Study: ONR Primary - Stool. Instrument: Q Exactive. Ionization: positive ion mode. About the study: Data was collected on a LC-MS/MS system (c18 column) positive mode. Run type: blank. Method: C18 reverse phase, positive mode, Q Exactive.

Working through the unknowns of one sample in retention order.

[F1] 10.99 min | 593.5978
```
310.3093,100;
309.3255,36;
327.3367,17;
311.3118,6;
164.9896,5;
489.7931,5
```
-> Tentatively CCCCCCCCCCCCCCCCCC(=O)NCCNC(=O)CCCCCCCCCCCCCCCCC or a related isomer (C38H76N2O2, [M+H]+). Confidence 0.52.
Chance of each structure for C38H76N2O2 [M+H]+: CCCCCCCCCCCCCCCCCC(=O)NCCNC(=O)CCCCCCCCCCCCCCCCC 0.47; none of these 0.53
Fragment ions: 327.3367 = C20H43N2O+; 310.3093 = C20H40NO+; 309.3255 = C20H41N2+

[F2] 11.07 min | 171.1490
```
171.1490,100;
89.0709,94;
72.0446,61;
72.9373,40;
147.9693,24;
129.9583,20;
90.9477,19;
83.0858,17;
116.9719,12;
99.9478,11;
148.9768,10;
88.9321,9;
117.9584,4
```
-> Ion formula probably C9H19N2O+. This spectrum alone may not be enough to confirm it. Confidence 0.67.
Chance of each structure for C9H18N2O [M+H]+: 3-Cyclohexyl-1,1-dimethylurea, CN(C)C(=O)NC1CCCCC1 0.37; none of these 0.63
Fragment ions: 171.1490 = C9H19N2O+ (precursor); 89.0709 = C3H9N2O+ (loss of C6H10); 83.0858 = C6H11+ (loss of C3H8N2O); 72.0446 = C3H6NO+ (loss of C6H13N)

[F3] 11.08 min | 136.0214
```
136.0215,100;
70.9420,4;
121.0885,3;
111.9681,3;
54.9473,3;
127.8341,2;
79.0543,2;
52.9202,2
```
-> Reads as inorganic or metal-containing ion. Confidence 0.80.
